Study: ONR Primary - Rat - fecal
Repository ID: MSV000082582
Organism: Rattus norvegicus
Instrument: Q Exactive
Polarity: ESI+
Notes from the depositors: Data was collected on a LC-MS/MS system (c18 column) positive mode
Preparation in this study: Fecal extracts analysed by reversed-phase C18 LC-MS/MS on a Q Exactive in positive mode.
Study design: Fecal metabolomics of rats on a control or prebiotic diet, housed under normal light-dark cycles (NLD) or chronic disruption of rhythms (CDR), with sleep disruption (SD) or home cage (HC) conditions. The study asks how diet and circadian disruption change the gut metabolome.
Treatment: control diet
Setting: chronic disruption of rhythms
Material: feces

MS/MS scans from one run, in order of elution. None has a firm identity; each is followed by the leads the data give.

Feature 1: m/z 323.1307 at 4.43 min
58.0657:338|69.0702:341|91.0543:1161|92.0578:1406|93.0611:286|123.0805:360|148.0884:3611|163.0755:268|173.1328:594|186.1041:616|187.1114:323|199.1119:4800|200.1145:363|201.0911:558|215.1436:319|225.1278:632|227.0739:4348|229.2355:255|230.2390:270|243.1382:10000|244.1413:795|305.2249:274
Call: Candidate ion formulas, none certain: C17H23O4S+ (score 0.61, explains 77%). Assuming C17H23O4S+: main product ions: 243.1382 C16H19O2+, 227.0739 C11H15O3S+, 225.1278 C16H17O+, 201.0911 C13H13O2+, 199.1119 C14H15O+, 173.1328 C13H17+, 91.0543 C7H7+. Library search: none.

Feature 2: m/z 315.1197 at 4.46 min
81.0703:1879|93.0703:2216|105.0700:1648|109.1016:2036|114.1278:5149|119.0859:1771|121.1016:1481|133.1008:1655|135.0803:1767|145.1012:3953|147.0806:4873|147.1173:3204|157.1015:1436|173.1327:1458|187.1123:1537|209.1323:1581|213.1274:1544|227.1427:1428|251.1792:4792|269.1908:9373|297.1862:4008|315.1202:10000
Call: Small ions: 173.1327 C13H17+, 157.1015 C12H13+, 147.1173 C11H15+, 145.1012 C11H13+, 135.0803 C9H11O+, 133.1008 C10H13+, 121.1016 C9H13+, 119.0859 C9H11+, 114.1278 C7H16N+, 109.1016 C8H13+, 105.0700 C8H9+, 93.0703 C7H9+, 81.0703 C6H9+. No formula scored well. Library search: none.

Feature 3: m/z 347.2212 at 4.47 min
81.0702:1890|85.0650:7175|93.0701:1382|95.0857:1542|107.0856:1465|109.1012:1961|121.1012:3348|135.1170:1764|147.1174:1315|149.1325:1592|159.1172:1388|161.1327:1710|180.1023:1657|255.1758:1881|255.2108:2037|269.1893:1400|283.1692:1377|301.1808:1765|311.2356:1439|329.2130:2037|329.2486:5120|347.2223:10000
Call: Likely formula C21H30O4 ([M+H]+, ion C21H31O4+).
Peak formulas, by exact mass: m/z 81.0702 C6H9+; m/z 85.0650 C5H9O+; m/z 93.0701 C7H9+; m/z 95.0857 C7H11+; m/z 107.0856 C8H11+; m/z 109.1012 C8H13+; m/z 121.1012 C9H13+; m/z 135.1170 C10H15+; m/z 147.1174 C11H15+; m/z 149.1325 C11H17+; m/z 159.1172 C12H15+; m/z 161.1327 C12H17+; m/z 255.2108 C19H27+ (loss of C2H4O4); m/z 269.1893 C19H25O+ (loss of C2H6O3); m/z 283.1692 C19H23O2+ (loss of C2H8O2); m/z 301.1808 C19H25O3+ (loss of C2H6O); m/z 347.2223 C21H31O4+ (precursor)
Possible structures (probability): CC(=O)C1CCC2C3CCC4=CC(=O)C(O)(O)CC4(C)C3CCC12C as [M+H]+, p=0.07; Tetrahydrocortisone, CC12CCC(O)CC1CCC1C2C(=O)CC2(C)C1CCC2(O)C(=O)CO as [M+H-H2O]+, p=0.05; CC12CCC3C(CCC4CC(OC=O)CCC43C)C1CC=C2OC=O as [M+H]+, p=0.04; CC(=O)C1CCC2C3CCC45OC4OC(=O)CCC5(C)C3CCC12C as [M+H]+, p=0.04; not listed, p=0.80

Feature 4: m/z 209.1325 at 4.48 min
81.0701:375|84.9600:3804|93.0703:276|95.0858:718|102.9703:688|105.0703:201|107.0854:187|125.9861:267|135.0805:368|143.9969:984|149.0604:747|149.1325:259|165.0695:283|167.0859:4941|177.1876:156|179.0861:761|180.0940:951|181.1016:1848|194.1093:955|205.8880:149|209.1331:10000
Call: Best ion formula, uncertain: C16H17+.
Peak formulas, by exact mass: m/z 81.0701 C6H9+; m/z 93.0703 C7H9+; m/z 95.0858 C7H11+; m/z 105.0703 C8H9+; m/z 165.0695 C13H9+ (loss of C3H8); m/z 167.0859 C13H11+ (loss of C3H6); m/z 179.0861 C14H11+ (loss of C2H6); m/z 180.0940 C14H12+•; m/z 181.1016 C14H13+ (loss of C2H4); m/z 194.1093 C15H14+•; m/z 209.1331 C16H17+ (precursor)

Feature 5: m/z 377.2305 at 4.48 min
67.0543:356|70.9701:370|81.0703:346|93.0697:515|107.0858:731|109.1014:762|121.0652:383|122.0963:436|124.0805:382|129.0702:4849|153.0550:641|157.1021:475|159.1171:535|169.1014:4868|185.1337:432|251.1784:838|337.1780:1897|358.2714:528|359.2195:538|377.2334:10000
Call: Best ion formula, uncertain: C22H33O5+.
Peak formulas, by exact mass: m/z 67.0543 C5H7+; m/z 81.0703 C6H9+; m/z 93.0697 C7H9+; m/z 107.0858 C8H11+; m/z 109.1014 C8H13+; m/z 121.0652 C8H9O+; m/z 129.0702 C10H9+; m/z 153.0550 C8H9O3+; m/z 157.1021 C12H13+; m/z 159.1171 C12H15+; m/z 169.1014 C13H13+; m/z 377.2334 C22H33O5+ (precursor)

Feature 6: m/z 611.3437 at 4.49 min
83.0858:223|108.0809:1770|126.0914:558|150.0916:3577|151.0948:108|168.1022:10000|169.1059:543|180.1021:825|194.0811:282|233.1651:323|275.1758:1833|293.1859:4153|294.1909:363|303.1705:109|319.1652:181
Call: Best ion formula, uncertain: C33H47N4O7+.
Peak formulas, by exact mass: m/z 108.0809 C7H10N+; m/z 126.0914 C7H12NO+; m/z 150.0916 C9H12NO+; m/z 168.1022 C9H14NO2+; m/z 180.1021 C10H14NO2+; m/z 275.1758 C16H23N2O2+; m/z 293.1859 C16H25N2O3+

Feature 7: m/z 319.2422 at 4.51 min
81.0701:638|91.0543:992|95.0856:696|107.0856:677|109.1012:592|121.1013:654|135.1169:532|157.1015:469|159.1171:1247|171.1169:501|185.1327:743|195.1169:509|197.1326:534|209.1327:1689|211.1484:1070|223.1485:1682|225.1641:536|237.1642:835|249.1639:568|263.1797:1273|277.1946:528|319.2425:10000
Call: Best ion formula, uncertain: C24H31+.
Peak formulas, by exact mass: m/z 81.0701 C6H9+; m/z 91.0543 C7H7+; m/z 95.0856 C7H11+; m/z 107.0856 C8H11+; m/z 109.1012 C8H13+; m/z 121.1013 C9H13+; m/z 135.1169 C10H15+; m/z 157.1015 C12H13+; m/z 159.1171 C12H15+; m/z 171.1169 C13H15+; m/z 185.1327 C14H17+; m/z 195.1169 C15H15+; m/z 197.1326 C15H17+; m/z 209.1327 C16H17+; m/z 211.1484 C16H19+; m/z 223.1485 C17H19+ (loss of C7H12); m/z 225.1641 C17H21+ (loss of C7H10); m/z 237.1642 C18H21+ (loss of C6H10); m/z 249.1639 C19H21+ (loss of C5H10); m/z 263.1797 C20H23+ (loss of C4H8); m/z 277.1946 C21H25+ (loss of C3H6); m/z 319.2425 C24H31+ (precursor)

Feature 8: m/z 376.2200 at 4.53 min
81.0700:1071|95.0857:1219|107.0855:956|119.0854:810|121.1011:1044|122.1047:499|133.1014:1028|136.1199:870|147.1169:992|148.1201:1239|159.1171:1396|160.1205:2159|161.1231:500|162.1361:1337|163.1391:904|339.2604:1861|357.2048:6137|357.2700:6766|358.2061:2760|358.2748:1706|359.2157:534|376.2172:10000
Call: Small ions: 159.1171 C12H15+, 147.1169 C11H15+, 133.1014 C10H13+, 121.1011 C9H13+, 119.0854 C9H11+, 107.0855 C8H11+, 95.0857 C7H11+, 81.0700 C6H9+. No formula scored well. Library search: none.

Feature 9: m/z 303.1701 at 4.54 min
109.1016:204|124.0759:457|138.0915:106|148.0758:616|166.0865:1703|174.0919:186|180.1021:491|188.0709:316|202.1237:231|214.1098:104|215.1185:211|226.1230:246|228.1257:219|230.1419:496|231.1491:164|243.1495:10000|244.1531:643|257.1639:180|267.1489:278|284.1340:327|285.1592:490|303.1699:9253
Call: [M+H]+ of C17H22N2O3; a weak lead is CCC1=C(C)C(=O)NC1=Cc1[nH]c(C)c(CCC(=O)O)c1C or something close to it.
Peak formulas, by exact mass: m/z 124.0759 C7H10NO+; m/z 148.0758 C9H10NO+; m/z 166.0865 C9H12NO2+; m/z 180.1021 C10H14NO2+; m/z 243.1495 C15H19N2O+ (loss of C2H4O2); m/z 285.1592 C17H21N2O2+ (loss of H2O); m/z 303.1699 C17H23N2O3+ (precursor)
Possible structures for C17H22N2O3 [M+H]+ (probability): CCC1=C(C)C(=O)NC1=Cc1[nH]c(C)c(CCC(=O)O)c1C, p=0.29; CCC1=C(CC)C(=Cc2[nH]cc(CCC(=O)O)c2C)NC1=O, p=0.05; CCC1=C(C)C(=O)NC1=Cc1cc(C)c(CCCC(=O)O)[nH]1, p=0.04; not listed, p=0.62

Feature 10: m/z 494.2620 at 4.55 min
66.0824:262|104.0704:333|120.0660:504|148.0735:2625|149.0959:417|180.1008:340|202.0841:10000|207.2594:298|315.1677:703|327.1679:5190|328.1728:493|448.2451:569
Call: Best ion formula, uncertain: C26H37N3NaO5+. This ion alone may not settle the call.
Peak formulas, by exact mass: m/z 120.0660 C4H10NO3+; m/z 148.0735 C7H11NNaO+; m/z 149.0959 C10H13O+; m/z 202.0841 C10H13NNaO2+; m/z 315.1677 C16H24N2NaO3+; m/z 327.1679 C17H24N2NaO3+

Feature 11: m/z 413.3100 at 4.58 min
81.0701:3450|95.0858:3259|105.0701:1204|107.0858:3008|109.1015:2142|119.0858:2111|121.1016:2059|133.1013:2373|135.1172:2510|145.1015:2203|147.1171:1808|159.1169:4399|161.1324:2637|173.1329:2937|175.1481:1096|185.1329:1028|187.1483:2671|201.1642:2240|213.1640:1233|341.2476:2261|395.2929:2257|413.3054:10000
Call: Small ions: 173.1329 C13H17+, 161.1324 C12H17+, 159.1169 C12H15+, 147.1171 C11H15+, 145.1015 C11H13+, 135.1172 C10H15+, 133.1013 C10H13+, 121.1016 C9H13+, 119.0858 C9H11+, 109.1015 C8H13+, 107.0858 C8H11+, 105.0701 C8H9+, 95.0858 C7H11+, 81.0701 C6H9+. No formula scored well. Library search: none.

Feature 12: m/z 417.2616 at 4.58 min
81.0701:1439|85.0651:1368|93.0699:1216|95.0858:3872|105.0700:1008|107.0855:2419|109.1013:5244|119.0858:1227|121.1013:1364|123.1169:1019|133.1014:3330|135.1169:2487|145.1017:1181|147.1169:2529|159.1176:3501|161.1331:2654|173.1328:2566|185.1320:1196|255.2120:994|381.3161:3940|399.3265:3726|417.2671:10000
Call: Small ions: 173.1328 C13H17+, 161.1331 C12H17+, 159.1176 C12H15+, 147.1169 C11H15+, 145.1017 C11H13+, 135.1169 C10H15+, 133.1014 C10H13+, 123.1169 C9H15+, 121.1013 C9H13+, 119.0858 C9H11+, 109.1013 C8H13+, 107.0855 C8H11+, 105.0700 C8H9+, 95.0858 C7H11+, 93.0699 C7H9+, 85.0651 C5H9O+, 81.0701 C6H9+. No formula scored well. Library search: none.

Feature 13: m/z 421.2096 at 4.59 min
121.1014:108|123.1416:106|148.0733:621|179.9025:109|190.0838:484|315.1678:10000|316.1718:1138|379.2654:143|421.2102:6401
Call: Likely formula C23H30N2O4 ([M+Na]+, ion C23H30N2NaO4+).
Peak formulas, by exact mass: m/z 148.0733 C7H11NNaO+; m/z 190.0838 C9H13NNaO2+; m/z 315.1678 C16H24N2NaO3+; m/z 421.2102 C23H30N2NaO4+ (precursor)

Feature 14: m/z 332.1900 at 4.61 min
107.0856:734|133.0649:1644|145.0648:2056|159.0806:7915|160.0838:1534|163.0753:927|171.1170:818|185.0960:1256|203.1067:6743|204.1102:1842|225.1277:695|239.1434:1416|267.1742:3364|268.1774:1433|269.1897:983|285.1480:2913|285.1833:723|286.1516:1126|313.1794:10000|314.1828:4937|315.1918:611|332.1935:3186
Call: Probably not a sample metabolite as such: calcium adduct ion, CaC18H30NO2+.

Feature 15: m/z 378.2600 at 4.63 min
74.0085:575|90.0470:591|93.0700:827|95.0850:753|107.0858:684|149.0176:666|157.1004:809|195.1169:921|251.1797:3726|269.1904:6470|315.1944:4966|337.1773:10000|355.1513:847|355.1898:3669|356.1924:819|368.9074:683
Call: Small ions: 107.0858 C8H11+, 95.0850 C7H11+, 93.0700 C7H9+. No formula scored well. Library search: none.

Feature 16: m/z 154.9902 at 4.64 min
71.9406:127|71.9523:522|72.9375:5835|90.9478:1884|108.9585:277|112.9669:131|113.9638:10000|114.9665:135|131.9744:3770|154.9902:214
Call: Likely inorganic or metal-containing ion.

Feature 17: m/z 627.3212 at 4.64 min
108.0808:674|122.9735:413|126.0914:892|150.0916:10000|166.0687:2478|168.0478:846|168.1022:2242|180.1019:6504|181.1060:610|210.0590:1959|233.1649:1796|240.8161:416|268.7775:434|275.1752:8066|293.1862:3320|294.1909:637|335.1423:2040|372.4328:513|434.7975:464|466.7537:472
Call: Likely formula C33H46N4O6S ([M+H]+, ion C33H47N4O6S+).
Peak formulas, by exact mass: m/z 108.0808 C7H10N+; m/z 126.0914 C7H12NO+; m/z 150.0916 C9H12NO+; m/z 166.0687 C9H12NS+; m/z 168.0478 C8H10NOS+; m/z 168.1022 C9H14NO2+; m/z 180.1019 C10H14NO2+; m/z 210.0590 C10H12NO2S+; m/z 233.1649 C14H21N2O+; m/z 275.1752 C16H23N2O2+; m/z 293.1862 C16H25N2O3+

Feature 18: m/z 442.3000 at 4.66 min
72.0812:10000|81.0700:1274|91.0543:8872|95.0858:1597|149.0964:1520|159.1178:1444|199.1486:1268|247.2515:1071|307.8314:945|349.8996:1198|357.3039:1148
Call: Small ions: 149.0964 C10H13O+, 95.0858 C7H11+, 91.0543 C7H7+, 81.0700 C6H9+, 72.0812 C4H10N+. No formula scored well. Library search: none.

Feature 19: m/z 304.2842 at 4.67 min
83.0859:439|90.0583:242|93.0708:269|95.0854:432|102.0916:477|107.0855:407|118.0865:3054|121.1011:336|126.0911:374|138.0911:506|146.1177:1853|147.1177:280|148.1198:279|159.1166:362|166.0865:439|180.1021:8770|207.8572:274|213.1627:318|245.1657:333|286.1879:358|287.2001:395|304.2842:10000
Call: Ion formula C17H38NO3+; adduct and structure open. This scan alone may not settle the call.

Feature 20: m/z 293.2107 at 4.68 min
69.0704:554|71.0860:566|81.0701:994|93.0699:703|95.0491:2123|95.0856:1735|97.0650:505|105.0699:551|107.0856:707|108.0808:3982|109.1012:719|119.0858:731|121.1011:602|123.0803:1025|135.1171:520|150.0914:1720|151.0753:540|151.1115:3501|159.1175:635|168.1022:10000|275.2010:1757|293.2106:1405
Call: Ion formula C18H29O3+; adduct and structure open. Some main peaks are unassigned, so the spectrum may be mixed.

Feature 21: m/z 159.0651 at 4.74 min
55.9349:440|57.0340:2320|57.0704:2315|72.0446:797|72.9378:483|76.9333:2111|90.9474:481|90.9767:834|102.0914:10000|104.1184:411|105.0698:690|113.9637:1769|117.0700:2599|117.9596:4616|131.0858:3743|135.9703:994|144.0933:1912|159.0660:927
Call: Best ion formula, uncertain: C7H11O4+. The call may need more than this one scan.

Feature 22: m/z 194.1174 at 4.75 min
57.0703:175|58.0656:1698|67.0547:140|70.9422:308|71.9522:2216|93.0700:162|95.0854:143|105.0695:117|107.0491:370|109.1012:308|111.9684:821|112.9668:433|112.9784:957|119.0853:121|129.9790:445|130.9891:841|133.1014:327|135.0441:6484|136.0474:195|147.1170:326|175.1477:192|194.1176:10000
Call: Likely formula C11H16NO2 ([M]+, ion C11H16NO2+).
Peak formulas, by exact mass: m/z 58.0656 C3H8N+; m/z 107.0491 C7H7O+ (loss of C4H9NO); m/z 109.1012 C8H13+ (loss of C3H3NO2); m/z 133.1014 C10H13+ (loss of CH3NO2); m/z 135.0441 C8H7O2+ (loss of C3H9N); m/z 194.1176 C11H16NO2+ (precursor)
Possible structures for C11H16NO2 [M]+ (probability): (4-carboxyphenyl)methyl-trimethylazanium, C[N+](C)(C)Cc1ccc(C(=O)O)cc1, p=0.48; (3-carboxyphenyl)methyl-trimethylazanium, C[N+](C)(C)Cc1cccc(C(=O)O)c1, p=0.03; not listed, p=0.49
